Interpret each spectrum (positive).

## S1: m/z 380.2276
55.055 9 C4H7+
57.034 4 C3H5O+
61.029 4 C2H5O2+
67.055 19 C5H7+
69.034 6 C4H5O+
69.071 9 C5H9+
71.050 8 C4H7O+
79.055 8 C6H7+
81.034 5 C5H5O+
81.071 47 C6H9+
83.086 6 C6H11+
85.029 13 C4H5O2+
85.065 5 C5H9O+
91.055 16 C7H7+
93.070 11 C7H9+
95.086 15 C7H11+
97.029 5 C5H5O2+
97.065 8 C6H9O+
105.070 21 C8H9+
107.086 13 C8H11+
109.101 6 C8H13+
119.086 15 C9H11+
121.101 20 C9H13+
123.117 79 C9H15+
133.102 5 C10H13+
136.062 99
137.096 4 C9H13O+
137.132 12 C10H17+
145.050 5 C6H9O4+
145.101 7 C11H13+
147.117 52 C11H15+
153.018 7 C7H5O4+
162.078 100
165.128 59 C11H17O+
183.139 15 C11H19O2+
344.170 5
Which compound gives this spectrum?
Likely formula C17H30O8 ([M+NH4]+, ion C17H34NO8+). Class: Fatty Acyls. Collision energy 27.5.
Candidates for C17H30O8 [M+NH4]+, with the chance of each: 0.06 CC(CCCCCC1CCC(=O)O1)OC1OC(CO)C(O)C(O)C1O (in silico); 0.04 CCC(CCCC1CC1CC(=O)O)OC1OC(CO)C(O)C(O)C1O; 0.90 not listed

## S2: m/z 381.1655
55.055 9 C4H7+
57.034 2
69.034 9 C4H5O+
73.029 2
73.066 3
81.034 2
85.029 15 C4H5O2+
97.029 5 C5H5O2+
99.045 2
127.039 2
129.045 6 C8H5N2+
147.055 80 C8H7N2O+
159.056 9 C9H7N2O+
177.066 4 C9H9N2O2+
201.102 30 C12H13N2O+
219.113 100 C12H15N2O2+
220.117 2
381.164 13 C18H25N2O7+ precursor
Annotation?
Likely formula C18H24N2O7 ([M+H]+, ion C18H25N2O7+). Collision energy 27.5.

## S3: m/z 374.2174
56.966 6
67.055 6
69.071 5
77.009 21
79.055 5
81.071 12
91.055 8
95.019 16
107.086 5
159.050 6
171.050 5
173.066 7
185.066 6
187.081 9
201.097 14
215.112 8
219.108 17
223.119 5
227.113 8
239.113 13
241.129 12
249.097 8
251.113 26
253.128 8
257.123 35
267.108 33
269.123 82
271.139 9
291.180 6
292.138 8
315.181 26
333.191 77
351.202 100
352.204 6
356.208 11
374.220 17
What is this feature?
Neutral losses: H2O to 356.208. By mass alone: 107.086 C8H11+, 91.055 C7H7+, 79.055 C6H7+. Collision energy 27.5.

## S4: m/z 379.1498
61.029 3
69.034 11 C4H5O+
81.034 3
85.029 16 C4H5O2+
87.045 2
97.029 7 C5H5O2+
127.039 4
145.050 2
184.063 2
199.087 36 C12H11N2O+
217.097 100 C12H13N2O2+
379.150 19 C18H23N2O7+ precursor
What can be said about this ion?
Likely formula C18H22N2O7 ([M+H]+, ion C18H23N2O7+). Collision energy 27.5.

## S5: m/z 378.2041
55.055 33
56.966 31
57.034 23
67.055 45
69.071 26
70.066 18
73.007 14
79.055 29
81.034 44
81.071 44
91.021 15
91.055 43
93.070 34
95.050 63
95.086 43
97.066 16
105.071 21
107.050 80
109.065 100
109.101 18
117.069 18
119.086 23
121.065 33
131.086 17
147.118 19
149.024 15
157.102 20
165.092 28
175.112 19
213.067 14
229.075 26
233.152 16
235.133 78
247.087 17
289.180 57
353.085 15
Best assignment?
By mass alone: 165.092 C10H13O2+, 157.102 C12H13+, 131.086 C10H11+, 121.065 C8H9O+, 119.086 C9H11+, 109.101 C8H13+, 109.065 C7H9O+, 107.050 C7H7O+, 105.071 C8H9+, 95.086 C7H11+, 95.050 C6H7O+, 93.070 C7H9+, 91.055 C7H7+, 81.071 C6H9+, 81.034 C5H5O+, 79.055 C6H7+. Collision energy 27.5.

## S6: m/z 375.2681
55.055 24 C4H7+
67.055 24 C5H7+
69.071 16 C5H9+
79.055 36 C6H7+
81.071 46 C6H9+
91.055 51 C7H7+
93.070 67 C7H9+
95.050 41 C6H7O+
95.086 45 C7H11+
97.065 11 C6H9O+
105.070 100 C8H9+
107.086 43 C8H11+
109.101 17 C8H13+
117.070 22 C9H9+
119.086 79 C9H11+
121.065 20 C8H9O+
121.101 73 C9H13+
129.070 16 C10H9+
131.086 48 C10H11+
133.101 45 C10H13+
135.117 16 C10H15+
142.078 14 C11H10+•
143.085 28 C11H11+
145.101 52 C11H13+
147.117 15 C11H15+
155.085 14 C12H11+
157.101 40 C12H13+
159.117 28 C12H15+
169.101 16 C13H13+
171.117 17 C13H15+
173.133 15 C13H17+
183.117 12 C14H15+
187.148 10 C14H19+
195.116 11 C15H15+
199.148 12 C15H19+
375.268 30 C27H35O+ precursor
Which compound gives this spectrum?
Ion formula probably C27H35O+. Collision energy 27.5.
Candidates, with the chance of each: 0.13 3-hydroxy-10'-apo-alpha-carotenal, CC(C=CC=O)=CC=CC=C(C)C=CC=C(C)C=CC1C(C)=CC(O)CC1(C)C as [M+H-H2O]+; 0.09 CC(C=CC=O)=CC=CC=C(C)C=CC=C(C)C=CC1C(C)=CC=CC1(C)C as [M+H]+ (in silico); 0.78 not listed

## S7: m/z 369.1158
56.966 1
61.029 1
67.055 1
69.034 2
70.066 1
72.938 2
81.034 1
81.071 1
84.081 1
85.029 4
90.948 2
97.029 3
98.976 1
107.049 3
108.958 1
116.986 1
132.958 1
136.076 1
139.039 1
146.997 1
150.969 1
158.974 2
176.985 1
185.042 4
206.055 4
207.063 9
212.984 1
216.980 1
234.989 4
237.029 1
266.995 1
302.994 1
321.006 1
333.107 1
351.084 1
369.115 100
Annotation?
Neutral losses: C6H10O5 to 207.063. By mass alone: 139.039 C7H7O3+, 136.076 C8H10NO+, 107.049 C7H7O+, 97.029 C5H5O2+, 84.081 C5H10N+, 81.034 C5H5O+, 70.066 C4H8N+, 69.034 C4H5O+. Collision energy 27.5.

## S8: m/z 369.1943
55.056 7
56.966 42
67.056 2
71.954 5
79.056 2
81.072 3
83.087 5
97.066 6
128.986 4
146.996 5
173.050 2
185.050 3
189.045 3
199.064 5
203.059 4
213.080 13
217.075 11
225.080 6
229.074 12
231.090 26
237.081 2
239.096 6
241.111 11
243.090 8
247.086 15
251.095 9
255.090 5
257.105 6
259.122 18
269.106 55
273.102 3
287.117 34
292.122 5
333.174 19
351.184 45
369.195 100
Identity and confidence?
Probably not a sample metabolite as such: calcium adduct ion, CaC18H33O5+. Collision energy 27.5.

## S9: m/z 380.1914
55.019 6 C3H3O+
55.055 6 C4H7+
56.966 7
61.029 6 C2H5O2+
69.034 16 C4H5O+
73.029 10 C3H5O2+
79.054 6 C6H7+
81.034 6 C5H5O+
81.070 6 C6H9+
84.045 7
85.029 27 C4H5O2+
93.070 22 C7H9+
95.086 7 C7H11+
97.029 11 C5H5O2+
98.976 13
105.070 6 C8H9+
107.086 8 C8H11+
109.102 8 C8H13+
111.081 8 C7H11O+
116.986 12
119.086 13 C9H11+
121.101 30 C9H13+
128.986 7
134.996 10
135.081 11 C9H11O+
146.997 7
147.044 15 C9H7O2+
147.080 6
153.091 30 C9H13O2+
165.091 10 C10H13O2+
177.008 10
183.101 7
201.112 100 C10H17O4+
237.028 17
355.070 13
373.080 11
Identity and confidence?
Likely formula C16H26O9 ([M+NH4]+, ion C16H30NO9+). Collision energy 27.5.
Candidates for C16H26O9 [M+NH4]+, with the chance of each: 0.21 Villosolside, CC1C(=O)OCC2C1CC(O)C2(C)OC1OC(CO)C(O)C(O)C1O; 0.04 CC1CC2OC(=O)C(COC3OC(CO)C(O)C(O)C3O)C2C1CO; 0.03 CC1C(=O)OCC2C(CO)C(OC3OC(CO)C(O)C(O)C3O)CC12; 0.03 CC1CC2OC(=O)C(CO)C2C1COC1OC(CO)C(O)C(O)C1O; 0.69 not listed

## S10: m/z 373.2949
55.055 20 C4H7+
67.055 66 C5H7+
69.071 40 C5H9+
79.055 39 C6H7+
81.034 16 C5H5O+
81.071 84 C6H9+
83.086 18 C6H11+
85.065 13 C5H9O+
91.055 19 C7H7+
93.071 46 C7H9+
95.050 67 C6H7O+
95.086 51 C7H11+
97.065 100 C6H9O+
105.070 25 C8H9+
107.086 34 C8H11+
109.065 10 C7H9O+
109.102 31 C8H13+
119.086 18 C9H11+
121.101 26 C9H13+
123.117 23 C9H15+
133.101 17 C10H13+
135.117 22 C10H15+
137.132 13 C10H17+
147.117 24 C11H15+
149.133 17 C11H17+
151.112 20 C10H15O+
163.039 15
165.128 14 C11H17O+
193.123 14 C12H17O2+
195.139 13 C12H19O2+
259.097 10
285.101 13
311.128 10
319.263 34 C21H35O2+
337.275 23 C21H37O3+
355.154 51
Which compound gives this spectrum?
Ion formula probably C21H41O5+. Collision energy 27.5.

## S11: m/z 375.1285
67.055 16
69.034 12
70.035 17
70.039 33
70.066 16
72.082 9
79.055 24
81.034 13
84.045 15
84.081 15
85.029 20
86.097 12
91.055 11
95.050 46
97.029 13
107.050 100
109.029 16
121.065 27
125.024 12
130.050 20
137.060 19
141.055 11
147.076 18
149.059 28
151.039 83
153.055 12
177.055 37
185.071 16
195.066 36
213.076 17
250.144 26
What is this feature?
Neutral losses: C6H10O5 to 213.076, C6H12O6 to 195.066. By mass alone: 153.055 C8H9O3+, 151.039 C8H7O3+, 141.055 C7H9O3+, 130.050 C5H8NO3+, 125.024 C6H5O3+, 121.065 C8H9O+, 109.029 C6H5O2+, 107.050 C7H7O+, 95.050 C6H7O+, 91.055 C7H7+, 86.097 C5H12N+, 84.081 C5H10N+, 84.045 C4H6NO+, 81.034 C5H5O+, 79.055 C6H7+, 69.034 C4H5O+, 67.055 C5H7+. Collision energy 27.5.

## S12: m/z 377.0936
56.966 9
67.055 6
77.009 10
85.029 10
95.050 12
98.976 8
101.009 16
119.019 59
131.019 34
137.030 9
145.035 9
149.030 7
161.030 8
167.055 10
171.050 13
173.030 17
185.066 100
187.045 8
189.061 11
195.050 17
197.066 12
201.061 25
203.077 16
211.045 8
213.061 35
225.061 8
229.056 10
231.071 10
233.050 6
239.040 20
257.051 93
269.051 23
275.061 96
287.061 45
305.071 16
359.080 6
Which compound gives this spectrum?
By mass alone: 95.050 C6H7O+, 85.029 C4H5O2+. Collision energy 27.5.

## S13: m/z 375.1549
65.040 7 C5H5+
79.055 2
86.097 6 C5H12N+
92.050 4 C6H6N+
93.071 4
94.066 3
96.081 5 C6H10N+
107.050 3
108.081 7 C7H10N+
110.097 7 C7H12N+
120.045 9 C7H6NO+
120.081 5 C8H10N+
122.060 4
124.076 2
136.075 4 C8H10NO+
137.060 8 C8H9O2+
138.092 10 C8H12NO+
144.044 4 C9H6NO+
148.039 100 C8H6NO2+
151.039 17 C8H7O3+
162.055 4 C9H8NO2+
166.050 37 C8H8NO3+
166.087 17 C9H12NO2+
167.070 3
172.039 14 C10H6NO2+
190.050 10 C10H8NO3+
203.070 3
204.066 28 C11H10NO3+
227.117 2
255.113 17 C15H15N2O2+
273.123 12 C15H17N2O3+
283.108 16 C16H15N2O3+
301.118 92 C16H17N2O4+
302.122 4
319.129 9 C16H19N2O5+
343.129 12 C18H19N2O5+
Identity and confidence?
Likely formula C19H22N2O6 ([M+H]+, ion C19H23N2O6+). Collision energy 27.5.

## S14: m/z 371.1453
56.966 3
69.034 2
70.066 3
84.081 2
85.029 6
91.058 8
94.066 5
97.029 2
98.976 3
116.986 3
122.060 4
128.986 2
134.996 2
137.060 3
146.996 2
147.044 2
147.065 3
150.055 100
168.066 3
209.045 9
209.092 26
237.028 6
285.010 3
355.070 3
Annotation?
Tentative formulas, best first: C16H23N2O8+ 0.23; C17H27N2O3S2+ 0.13. Neutral losses: C6H10O5 to 209.092. By mass alone: 150.055 C8H8NO2+, 94.066 C6H8N+, 85.029 C4H5O2+. Collision energy 27.5.

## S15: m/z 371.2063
55.055 8 C4H7+
69.034 22 C4H5O+
81.034 9 C5H5O+
81.071 6 C6H9+
83.050 16 C5H7O+
85.029 16 C4H5O2+
91.054 8 C7H7+
93.071 7 C7H9+
95.050 8 C6H7O+
95.086 9 C7H11+
97.029 9 C5H5O2+
100.112 11
107.050 11 C7H7O+
107.086 19 C8H11+
109.029 11 C6H5O2+
109.065 13 C7H9O+
111.081 10 C7H11O+
119.086 6 C9H11+
121.101 16 C9H13+
125.096 20 C8H13O+
127.039 7 C6H7O3+
131.086 7 C10H11+
133.101 7 C10H13+
135.081 22 C9H11O+
149.096 13 C10H13O+
153.091 9 C9H13O2+
163.148 8 C12H19+
167.070 10 C9H11O3+
173.133 26 C13H17+
177.055 9 C10H9O3+
182.154 11
191.143 100 C13H19O+
209.154 94 C13H21O2+
210.148 15
354.238 9
371.207 20 C19H31O7+ precursor
Annotation?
Likely formula C19H30O7 ([M+H]+, ion C19H31O7+). Collision energy 27.5.

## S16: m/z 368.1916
56.966 20
57.034 20 C3H5O+
67.055 19 C5H7+
69.034 57 C4H5O+
70.066 33 C4H8N+
72.081 22 C4H10N+
81.034 20 C5H5O+
81.070 19 C6H9+
83.050 27 C5H7O+
84.081 32 C5H10N+
85.029 100 C4H5O2+
86.097 34 C5H12N+
95.050 23 C6H7O+
97.029 52 C5H5O2+
98.976 37
99.045 20 C5H7O2+
105.070 30 C8H9+
116.986 30
120.081 20 C8H10N+
127.039 20 C6H7O3+
127.076 87 C7H11O2+
133.065 32 C9H9O+
143.107 23 C8H15O2+
146.060 26 C9H8NO+
161.060 29 C10H9O2+
171.102 75 C9H15O3+
177.007 21
178.086 31 C10H12NO2+
191.057 34
193.086 28 C11H13O3+
206.080 58
206.102 46 C8H16NO5+
206.139 35 C9H20NO4+
237.029 43
308.113 19
363.097 20
What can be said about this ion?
Ion formula probably C15H30NO9+. Collision energy 27.5.

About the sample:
Source given for the study: Hydrangea macrophylla
MS platform: Q Exactive
Title: Reference metabolome of Hydrangea macrophylla, several tissues, redundant spectra removed
